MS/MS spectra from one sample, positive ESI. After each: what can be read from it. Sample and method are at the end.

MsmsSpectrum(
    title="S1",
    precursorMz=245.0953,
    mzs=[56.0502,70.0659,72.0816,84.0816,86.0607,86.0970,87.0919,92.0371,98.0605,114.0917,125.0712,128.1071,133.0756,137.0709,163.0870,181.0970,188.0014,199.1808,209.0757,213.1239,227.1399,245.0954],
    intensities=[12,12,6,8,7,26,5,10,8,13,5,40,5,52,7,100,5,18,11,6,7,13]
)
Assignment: C10H17N2O3S+; most likely C10H16N2O3S as [M+H]+. No structure assigned. RT 269 s.
Annotated peaks: 56.0502 C3H6N+; 70.0659 C4H8N+; 72.0816 C4H10N+; 84.0816 C5H10N+; 86.0607 C4H8NO+; 86.0970 C5H12N+; 87.0919 C4H11N2+; 98.0605 C5H8NO+; 114.0917 C6H12NO+; 125.0712 C6H9N2O+; 128.1071 C7H14NO+; 133.0756 C8H9N2+; 137.0709 C7H9N2O+; 163.0870 C9H11N2O+; 181.0970 C9H13N2O2+; 209.0757 C10H13N2OS+; 213.1239 C10H17N2O3+; 245.0954 C10H17N2O3S+ (precursor)
Ranked candidates for C10H16N2O3S [M+H]+: Cyclo(L-Pro-OMet), C[S+]([O-])CCC1NC(=O)C2CCCN2C1=O, p=8%; CS(=O)CCN1CC(=O)N2CCCC2C1=O, p=6%; 3-cyclopropyl-1-(2-methylsulfinylethyl)piperazine-2,5-dione, CS(=O)CCN1CC(=O)NC(C2CC2)C1=O, p=3%; not listed, p=83%

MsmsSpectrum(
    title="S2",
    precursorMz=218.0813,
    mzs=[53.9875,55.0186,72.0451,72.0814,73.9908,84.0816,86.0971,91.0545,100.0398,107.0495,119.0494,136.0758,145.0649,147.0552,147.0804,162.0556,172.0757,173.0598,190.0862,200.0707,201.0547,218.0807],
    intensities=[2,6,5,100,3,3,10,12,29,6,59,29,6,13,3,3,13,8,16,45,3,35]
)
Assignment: Composition C12H12NO3+; not identified further. A better scan would help confirm this. RT 324 s.
Annotated peaks: 55.0186 C3H3O+; 72.0451 C3H6NO+; 91.0545 C7H7+; 100.0398 C4H6NO2+; 107.0495 C7H7O+; 119.0494 C8H7O+; 136.0758 C8H10NO+; 145.0649 C10H9O+; 172.0757 C11H10NO+; 173.0598 C11H9O2+; 190.0862 C11H12NO2+; 200.0707 C12H10NO2+; 218.0807 C12H12NO3+ (precursor)
Ranked candidates for C12H13NO4 [M+H-H2O]+: O=C1CCC(=O)N1CC(O)c1ccc(O)cc1 (in silico), p=7%; O=C(O)CCC(=O)NC=Cc1ccc(O)cc1 (in silico), p=5%; not listed, p=88%

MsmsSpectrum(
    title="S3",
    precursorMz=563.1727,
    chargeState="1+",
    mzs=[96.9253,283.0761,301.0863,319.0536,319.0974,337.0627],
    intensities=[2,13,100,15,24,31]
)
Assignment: Formula candidates: C22H31N2O15+ (95% of fragment height). RT 424 s.

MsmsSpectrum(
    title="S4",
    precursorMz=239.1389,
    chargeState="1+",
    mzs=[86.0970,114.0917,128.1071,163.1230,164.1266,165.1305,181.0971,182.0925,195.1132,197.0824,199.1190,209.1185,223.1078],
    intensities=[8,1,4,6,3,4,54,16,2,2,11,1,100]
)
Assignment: Ion formula probably C12H19N2O3+. RT 270 s.
Annotated peaks: 86.0970 C5H12N+; 128.1071 C7H14NO+; 163.1230 C10H15N2+; 181.0971 C9H13N2O2+; 223.1078 C11H15N2O3+
Ranked candidates for C12H18N2O3 [M+H]+: N-(5-acetamidopentyl)furan-2-carboxamide, CC(=O)NCCCCCNC(=O)c1ccco1 (in silico), p=11%; not listed, p=89%

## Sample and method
Organism or sample type: Caenorhabditis elegans
Mass spectrometer: Q Exactive HF
Sample metadata: genotype: wild type (N2); material: spent medium (exo-metabolome); method: MS2 acquisition: inc2
Dataset: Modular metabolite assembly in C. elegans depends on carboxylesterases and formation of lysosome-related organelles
